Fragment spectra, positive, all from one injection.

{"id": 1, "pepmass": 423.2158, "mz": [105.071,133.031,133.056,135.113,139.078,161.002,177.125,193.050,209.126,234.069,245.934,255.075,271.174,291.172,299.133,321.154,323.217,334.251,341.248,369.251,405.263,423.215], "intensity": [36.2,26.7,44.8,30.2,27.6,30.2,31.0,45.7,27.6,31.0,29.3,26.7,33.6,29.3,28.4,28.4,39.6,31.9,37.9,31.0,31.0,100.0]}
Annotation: Best ion formula, uncertain: C26H31O5+. A better scan would help confirm this. Some main peaks are unassigned, so the spectrum may be mixed. RT = 4.4 min

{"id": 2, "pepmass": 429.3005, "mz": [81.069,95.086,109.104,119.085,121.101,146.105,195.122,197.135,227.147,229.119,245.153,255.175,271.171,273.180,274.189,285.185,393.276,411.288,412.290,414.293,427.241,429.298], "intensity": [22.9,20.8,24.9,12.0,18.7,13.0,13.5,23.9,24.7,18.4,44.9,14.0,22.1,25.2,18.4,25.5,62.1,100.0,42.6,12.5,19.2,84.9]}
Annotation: Ion formula C27H41O4+; adduct and structure open. RT = 4.5 min

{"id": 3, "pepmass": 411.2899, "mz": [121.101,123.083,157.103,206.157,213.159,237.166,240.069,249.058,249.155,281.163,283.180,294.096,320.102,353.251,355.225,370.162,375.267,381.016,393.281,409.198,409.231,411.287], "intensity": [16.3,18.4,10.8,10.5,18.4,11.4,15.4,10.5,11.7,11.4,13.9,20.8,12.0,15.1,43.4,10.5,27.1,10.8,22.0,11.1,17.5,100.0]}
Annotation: Best ion formula, uncertain: C27H39O3+. RT = 4.5 min

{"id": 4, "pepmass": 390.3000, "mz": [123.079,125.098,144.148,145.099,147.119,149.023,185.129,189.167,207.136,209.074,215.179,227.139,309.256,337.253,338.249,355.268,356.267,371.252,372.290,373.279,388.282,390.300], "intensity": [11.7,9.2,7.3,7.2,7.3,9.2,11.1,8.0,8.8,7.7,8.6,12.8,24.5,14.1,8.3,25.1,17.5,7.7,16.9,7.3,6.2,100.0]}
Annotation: Ion formula C24H40NO3+; adduct and structure open. RT = 4.4 min

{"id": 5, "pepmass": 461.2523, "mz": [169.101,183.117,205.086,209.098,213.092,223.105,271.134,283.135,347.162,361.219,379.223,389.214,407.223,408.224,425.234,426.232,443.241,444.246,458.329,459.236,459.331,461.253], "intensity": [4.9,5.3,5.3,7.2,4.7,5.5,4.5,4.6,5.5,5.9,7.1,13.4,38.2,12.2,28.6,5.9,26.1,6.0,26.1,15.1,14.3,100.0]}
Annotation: Ion formula C26H37O7+; adduct and structure open. A better scan would help confirm this. RT = 4.4 min

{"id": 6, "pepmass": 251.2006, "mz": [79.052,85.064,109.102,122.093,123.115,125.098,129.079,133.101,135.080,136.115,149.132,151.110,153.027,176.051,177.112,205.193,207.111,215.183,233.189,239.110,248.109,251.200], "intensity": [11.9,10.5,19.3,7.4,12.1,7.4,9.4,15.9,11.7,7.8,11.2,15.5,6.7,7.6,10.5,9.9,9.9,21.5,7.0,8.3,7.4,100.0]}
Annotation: Ion formula C16H27O2+; adduct and structure open. RT = 4.4 min

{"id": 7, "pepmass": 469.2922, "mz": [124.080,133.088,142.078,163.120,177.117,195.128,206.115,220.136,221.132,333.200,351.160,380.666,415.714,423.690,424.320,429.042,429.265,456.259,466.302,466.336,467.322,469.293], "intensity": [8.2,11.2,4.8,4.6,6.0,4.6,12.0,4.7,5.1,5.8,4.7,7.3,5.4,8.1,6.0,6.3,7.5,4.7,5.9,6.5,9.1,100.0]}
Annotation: Best ion formula, uncertain: C27H42NaO5+. Another ion of the same compound would help confirm this. RT = 4.5 min

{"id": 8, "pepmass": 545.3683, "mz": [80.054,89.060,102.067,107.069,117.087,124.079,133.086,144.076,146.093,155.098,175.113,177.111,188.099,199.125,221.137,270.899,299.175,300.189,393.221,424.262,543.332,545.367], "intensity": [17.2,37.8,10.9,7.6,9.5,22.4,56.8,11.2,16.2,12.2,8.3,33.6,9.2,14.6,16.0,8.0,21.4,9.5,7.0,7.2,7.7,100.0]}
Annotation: Best ion formula, uncertain: C29H53O9+. RT = 4.4 min

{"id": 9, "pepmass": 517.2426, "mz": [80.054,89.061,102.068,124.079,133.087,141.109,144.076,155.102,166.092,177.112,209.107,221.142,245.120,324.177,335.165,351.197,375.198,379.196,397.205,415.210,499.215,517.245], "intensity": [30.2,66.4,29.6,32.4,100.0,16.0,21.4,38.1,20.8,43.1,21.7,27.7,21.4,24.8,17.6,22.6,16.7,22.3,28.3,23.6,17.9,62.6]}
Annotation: Best ion formula, uncertain: C28H37O9+. A better scan would help confirm this. RT = 4.5 min

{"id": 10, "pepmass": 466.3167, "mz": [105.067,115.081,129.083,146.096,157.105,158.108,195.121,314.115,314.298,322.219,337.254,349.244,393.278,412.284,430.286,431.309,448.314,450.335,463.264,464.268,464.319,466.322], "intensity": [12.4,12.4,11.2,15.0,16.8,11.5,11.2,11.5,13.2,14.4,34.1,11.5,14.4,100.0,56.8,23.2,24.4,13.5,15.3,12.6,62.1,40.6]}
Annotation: Tentatively glycocholic acid, CC(CCC(=O)NCC(=O)O)C1CCC2C3C(O)CC4CC(O)CCC4(C)C3CC(O)C12C or a related isomer (C26H43NO6, [M+H]+). Some main peaks are unassigned, so the spectrum may be mixed. RT = 4.4 min

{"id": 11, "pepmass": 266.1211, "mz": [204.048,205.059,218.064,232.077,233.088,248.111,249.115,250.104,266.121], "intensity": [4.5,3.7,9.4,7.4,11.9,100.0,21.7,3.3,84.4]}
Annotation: Precursor loses H2O to 248.111. Tentative formulas, best first: C14H20NO2S+ (32% of fragment height). The first would be C14H19NO2S as [M+H]+. Assuming C14H20NO2S+: assigned ions: 248.111 C14H18NOS+, 218.064 C12H12NOS+, 204.048 C11H10NOS+. RT = 4.5 min

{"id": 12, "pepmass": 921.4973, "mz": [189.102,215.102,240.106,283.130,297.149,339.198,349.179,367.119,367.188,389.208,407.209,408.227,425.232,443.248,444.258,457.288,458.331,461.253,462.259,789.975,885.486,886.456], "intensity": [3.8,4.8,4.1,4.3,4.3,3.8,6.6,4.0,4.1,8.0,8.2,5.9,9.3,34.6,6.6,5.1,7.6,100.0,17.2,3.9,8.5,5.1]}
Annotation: Best ion formula, uncertain: C52H73O14+. A better scan would help confirm this. Confidence 0.71. RT = 4.4 min.
Annotated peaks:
297.149: C19H21O3+
349.179: C23H25O3+
425.232: C26H33O5+
443.248: C19H39O11+
457.288: C35H37+
461.253: C26H37O7+

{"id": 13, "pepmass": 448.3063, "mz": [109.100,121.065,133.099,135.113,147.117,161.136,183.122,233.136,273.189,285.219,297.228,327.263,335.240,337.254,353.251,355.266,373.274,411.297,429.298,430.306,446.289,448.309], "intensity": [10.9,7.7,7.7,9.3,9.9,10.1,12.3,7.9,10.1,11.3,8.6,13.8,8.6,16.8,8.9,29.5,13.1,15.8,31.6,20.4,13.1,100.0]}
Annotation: Precursor loses C2H5NO2 to 373.274. By mass alone: 147.117 C11H15+, 135.113 C5H15N2O2+, 121.065 C8H9O+. RT = 4.5 min

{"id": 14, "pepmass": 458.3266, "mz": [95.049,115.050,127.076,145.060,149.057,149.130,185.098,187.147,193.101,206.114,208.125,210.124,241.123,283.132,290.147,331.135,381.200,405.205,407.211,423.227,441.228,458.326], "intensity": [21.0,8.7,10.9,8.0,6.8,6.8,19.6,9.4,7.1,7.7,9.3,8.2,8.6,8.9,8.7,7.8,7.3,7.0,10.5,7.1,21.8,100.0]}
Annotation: Best ion formula, uncertain: C28H44NO4+. RT = 4.4 min

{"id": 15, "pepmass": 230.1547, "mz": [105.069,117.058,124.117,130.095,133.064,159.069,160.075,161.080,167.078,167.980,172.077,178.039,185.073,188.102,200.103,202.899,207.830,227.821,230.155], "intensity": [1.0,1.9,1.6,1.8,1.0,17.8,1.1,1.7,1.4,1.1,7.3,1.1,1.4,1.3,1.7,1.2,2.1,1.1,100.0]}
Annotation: Best ion formula, uncertain: C15H20NO+. A better scan would help confirm this. RT = 4.4 min

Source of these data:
Organism: Homo sapiens
Mass spectrometer: maXis
Study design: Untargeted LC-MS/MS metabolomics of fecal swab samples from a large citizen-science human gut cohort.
Clinical group: unhealthy (not otherwise specified)
Material: feces
Extract: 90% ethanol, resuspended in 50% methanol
Project: AmericanGut3K dataset
